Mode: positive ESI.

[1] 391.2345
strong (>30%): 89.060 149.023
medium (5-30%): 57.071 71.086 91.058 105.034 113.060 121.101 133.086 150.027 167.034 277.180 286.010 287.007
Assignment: Fragments with one fitting formula: 121.101 C9H13+, 113.060 C6H9O2+, 89.060 C4H9O2+, 71.086 C5H11+, 57.071 C4H9+. It comes off at 791 s.

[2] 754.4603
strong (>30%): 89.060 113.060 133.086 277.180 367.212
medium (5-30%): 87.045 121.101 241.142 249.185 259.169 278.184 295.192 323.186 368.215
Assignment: Fragments with one fitting formula: 121.101 C9H13+, 113.060 C6H9O2+, 89.060 C4H9O2+, 87.045 C4H7O2+. It comes off at 787 s.

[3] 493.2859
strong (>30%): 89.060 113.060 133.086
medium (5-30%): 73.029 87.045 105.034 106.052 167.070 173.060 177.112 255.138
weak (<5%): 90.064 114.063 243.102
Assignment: Fragments with one fitting formula: 113.060 C6H9O2+, 89.060 C4H9O2+, 87.045 C4H7O2+, 73.029 C3H5O2+. It comes off at 786 s.

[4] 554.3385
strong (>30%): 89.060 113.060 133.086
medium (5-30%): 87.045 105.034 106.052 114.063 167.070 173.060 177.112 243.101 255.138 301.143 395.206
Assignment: Fragments with one fitting formula: 113.060 C6H9O2+, 89.060 C4H9O2+, 87.045 C4H7O2+. It comes off at 789 s.

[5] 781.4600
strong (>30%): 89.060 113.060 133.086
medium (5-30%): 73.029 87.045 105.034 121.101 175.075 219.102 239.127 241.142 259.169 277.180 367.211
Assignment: Fragments with one fitting formula: 121.101 C9H13+, 113.060 C6H9O2+, 89.060 C4H9O2+, 87.045 C4H7O2+, 73.029 C3H5O2+. It comes off at 792 s.

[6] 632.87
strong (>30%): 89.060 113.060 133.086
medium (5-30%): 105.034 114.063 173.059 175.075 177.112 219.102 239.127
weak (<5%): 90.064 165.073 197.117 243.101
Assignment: Fragments with one fitting formula: 113.060 C6H9O2+, 89.060 C4H9O2+. It comes off at 783 s.

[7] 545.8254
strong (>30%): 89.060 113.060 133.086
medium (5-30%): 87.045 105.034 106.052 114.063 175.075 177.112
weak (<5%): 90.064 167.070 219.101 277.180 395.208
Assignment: Fragments with one fitting formula: 113.060 C6H9O2+, 89.060 C4H9O2+, 87.045 C4H7O2+. It comes off at 789 s.

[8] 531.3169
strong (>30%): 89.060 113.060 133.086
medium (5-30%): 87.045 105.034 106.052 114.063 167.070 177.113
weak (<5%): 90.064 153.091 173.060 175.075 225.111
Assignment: Fragments with one fitting formula: 113.060 C6H9O2+, 89.060 C4H9O2+, 87.045 C4H7O2+. It comes off at 785 s.

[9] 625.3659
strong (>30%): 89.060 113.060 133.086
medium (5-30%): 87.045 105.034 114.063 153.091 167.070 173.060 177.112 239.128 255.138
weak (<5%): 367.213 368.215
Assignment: Fragments with one fitting formula: 113.060 C6H9O2+, 89.060 C4H9O2+, 87.045 C4H7O2+. It comes off at 791 s.

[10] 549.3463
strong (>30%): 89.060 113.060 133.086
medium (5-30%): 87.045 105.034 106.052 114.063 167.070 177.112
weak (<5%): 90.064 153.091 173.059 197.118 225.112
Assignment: Fragments with one fitting formula: 113.060 C6H9O2+, 89.060 C4H9O2+, 87.045 C4H7O2+. It comes off at 794 s.

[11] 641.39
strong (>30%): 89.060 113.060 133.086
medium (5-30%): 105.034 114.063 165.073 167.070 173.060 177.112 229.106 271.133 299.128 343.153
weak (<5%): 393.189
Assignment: Fragments with one fitting formula: 113.060 C6H9O2+, 89.060 C4H9O2+. It comes off at 782 s.

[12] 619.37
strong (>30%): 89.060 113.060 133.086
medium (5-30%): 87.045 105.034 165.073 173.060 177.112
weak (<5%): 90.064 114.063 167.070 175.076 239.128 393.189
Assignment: Fragments with one fitting formula: 113.060 C6H9O2+, 89.060 C4H9O2+, 87.045 C4H7O2+. It comes off at 779 s.

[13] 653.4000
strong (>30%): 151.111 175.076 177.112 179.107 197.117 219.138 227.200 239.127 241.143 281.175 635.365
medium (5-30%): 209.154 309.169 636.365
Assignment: No confident match or formula. It comes off at 788 s.

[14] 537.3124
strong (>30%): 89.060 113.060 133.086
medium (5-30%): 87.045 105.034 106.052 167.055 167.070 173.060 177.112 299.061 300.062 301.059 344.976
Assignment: Fragments with one fitting formula: 113.060 C6H9O2+, 89.060 C4H9O2+, 87.045 C4H7O2+. It comes off at 792 s.

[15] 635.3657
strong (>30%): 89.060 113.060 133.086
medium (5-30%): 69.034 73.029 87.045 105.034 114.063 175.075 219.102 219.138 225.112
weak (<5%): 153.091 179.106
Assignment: Fragments with one fitting formula: 113.060 C6H9O2+, 89.060 C4H9O2+, 87.045 C4H7O2+, 73.029 C3H5O2+, 69.034 C4H5O+. It comes off at 778 s.

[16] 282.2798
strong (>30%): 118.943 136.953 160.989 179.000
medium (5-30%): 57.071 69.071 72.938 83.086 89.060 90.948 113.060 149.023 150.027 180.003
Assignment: Fragments with one fitting formula: 83.086 C6H11+, 69.071 C5H9+, 57.071 C4H9+. It comes off at 778 s.

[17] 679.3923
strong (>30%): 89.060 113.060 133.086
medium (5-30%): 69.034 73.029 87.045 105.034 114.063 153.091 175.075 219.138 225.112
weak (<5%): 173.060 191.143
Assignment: Fragments with one fitting formula: 113.060 C6H9O2+, 89.060 C4H9O2+, 87.045 C4H7O2+, 73.029 C3H5O2+, 69.034 C4H5O+. It comes off at 779 s.

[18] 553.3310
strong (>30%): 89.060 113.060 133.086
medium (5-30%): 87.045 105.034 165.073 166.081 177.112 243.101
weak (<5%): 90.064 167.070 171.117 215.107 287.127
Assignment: Fragments with one fitting formula: 113.060 C6H9O2+, 89.060 C4H9O2+, 87.045 C4H7O2+. It comes off at 777 s.

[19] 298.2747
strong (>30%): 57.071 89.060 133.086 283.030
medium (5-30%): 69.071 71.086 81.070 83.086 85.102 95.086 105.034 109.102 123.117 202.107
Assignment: Fragments with one fitting formula: 123.117 C9H15+, 109.102 C8H13+, 95.086 C7H11+, 89.060 C4H9O2+, 85.102 C6H13+, 83.086 C6H11+, 81.070 C6H9+, 71.086 C5H11+, 69.071 C5H9+, 57.071 C4H9+. It comes off at 778 s.

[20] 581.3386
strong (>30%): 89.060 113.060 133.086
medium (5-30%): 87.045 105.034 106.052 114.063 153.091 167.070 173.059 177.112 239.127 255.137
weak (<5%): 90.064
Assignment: Fragments with one fitting formula: 113.060 C6H9O2+, 89.060 C4H9O2+, 87.045 C4H7O2+. It comes off at 792 s.

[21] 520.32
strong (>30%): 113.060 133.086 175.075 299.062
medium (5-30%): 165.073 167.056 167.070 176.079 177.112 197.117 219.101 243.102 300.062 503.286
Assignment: Fragments with one fitting formula: 113.060 C6H9O2+. It comes off at 782 s.

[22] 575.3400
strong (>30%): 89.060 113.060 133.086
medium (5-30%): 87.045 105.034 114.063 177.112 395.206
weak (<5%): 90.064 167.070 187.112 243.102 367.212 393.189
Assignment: Fragments with one fitting formula: 113.060 C6H9O2+, 89.060 C4H9O2+, 87.045 C4H7O2+. It comes off at 793 s.

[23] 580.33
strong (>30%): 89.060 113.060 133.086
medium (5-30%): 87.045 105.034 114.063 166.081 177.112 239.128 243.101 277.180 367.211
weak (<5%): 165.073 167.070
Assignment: Fragments with one fitting formula: 113.060 C6H9O2+, 89.060 C4H9O2+, 87.045 C4H7O2+. It comes off at 781 s.

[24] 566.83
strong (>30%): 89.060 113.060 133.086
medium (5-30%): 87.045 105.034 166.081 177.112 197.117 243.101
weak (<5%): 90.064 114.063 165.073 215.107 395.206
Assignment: Fragments with one fitting formula: 113.060 C6H9O2+, 89.060 C4H9O2+, 87.045 C4H7O2+. It comes off at 785 s.

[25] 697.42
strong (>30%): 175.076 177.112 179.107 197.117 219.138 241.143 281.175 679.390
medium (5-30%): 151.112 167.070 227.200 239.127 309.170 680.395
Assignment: Unknown. It comes off at 788 s.

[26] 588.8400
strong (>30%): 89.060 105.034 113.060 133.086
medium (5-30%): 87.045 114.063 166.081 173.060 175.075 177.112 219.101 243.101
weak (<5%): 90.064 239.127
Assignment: Fragments with one fitting formula: 113.060 C6H9O2+, 89.060 C4H9O2+, 87.045 C4H7O2+. It comes off at 784 s.

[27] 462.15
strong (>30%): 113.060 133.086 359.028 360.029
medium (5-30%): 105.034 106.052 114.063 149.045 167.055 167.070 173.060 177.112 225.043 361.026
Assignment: Reads as siloxane background ion. Estimated probability 0.95. It comes off at 784 s.

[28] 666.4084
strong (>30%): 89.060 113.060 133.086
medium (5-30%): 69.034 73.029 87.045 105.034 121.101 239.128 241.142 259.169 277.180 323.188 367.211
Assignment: Fragments with one fitting formula: 121.101 C9H13+, 113.060 C6H9O2+, 89.060 C4H9O2+, 87.045 C4H7O2+, 73.029 C3H5O2+, 69.034 C4H5O+. It comes off at 793 s.

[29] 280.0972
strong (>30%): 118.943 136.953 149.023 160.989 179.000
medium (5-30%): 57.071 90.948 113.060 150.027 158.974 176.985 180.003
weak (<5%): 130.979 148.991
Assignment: Fragments with one fitting formula: 113.060 C6H9O2+, 57.071 C4H9+. It comes off at 786 s.

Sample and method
Sample origin: Theonella swinhoei
MS platform: Q Exactive
Preparation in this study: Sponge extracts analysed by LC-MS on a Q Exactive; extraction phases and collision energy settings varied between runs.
Project: Theonella swinhoei (white chemotype)
Repository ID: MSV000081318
